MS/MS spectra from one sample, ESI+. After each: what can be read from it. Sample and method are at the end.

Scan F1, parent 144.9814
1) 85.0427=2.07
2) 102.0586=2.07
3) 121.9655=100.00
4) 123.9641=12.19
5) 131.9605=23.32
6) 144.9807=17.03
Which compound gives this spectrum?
Likely inorganic or metal-containing ion. RT = 588 s

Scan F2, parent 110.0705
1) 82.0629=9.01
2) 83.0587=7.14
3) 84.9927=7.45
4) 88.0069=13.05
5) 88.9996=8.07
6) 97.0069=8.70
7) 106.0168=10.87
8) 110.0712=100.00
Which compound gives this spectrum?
Best ion formula, uncertain: C5H8N3+. This scan alone may not settle the call. RT = 589 s

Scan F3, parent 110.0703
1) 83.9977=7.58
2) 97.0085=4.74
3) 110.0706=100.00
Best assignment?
Ion formula C5H8N3+; adduct and structure open. This scan alone may not settle the call. RT = 594 s

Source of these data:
Organism listed for the study: Homo sapiens
Instrument: maXis
Study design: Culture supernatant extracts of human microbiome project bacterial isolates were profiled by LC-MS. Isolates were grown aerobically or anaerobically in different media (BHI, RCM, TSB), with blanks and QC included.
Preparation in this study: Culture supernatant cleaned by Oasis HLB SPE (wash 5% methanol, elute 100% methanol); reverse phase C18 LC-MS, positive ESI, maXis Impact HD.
Method: C18 reverse phase, positive ESI, maXis Impact HD
Strain: Fusobacterium sp. OBRC1
Setting: anaerobic
Extract: SPE, 100% methanol elution
Material: culture supernatant
Medium: brain heart infusion broth
Title: HMP cultures full set
Accession: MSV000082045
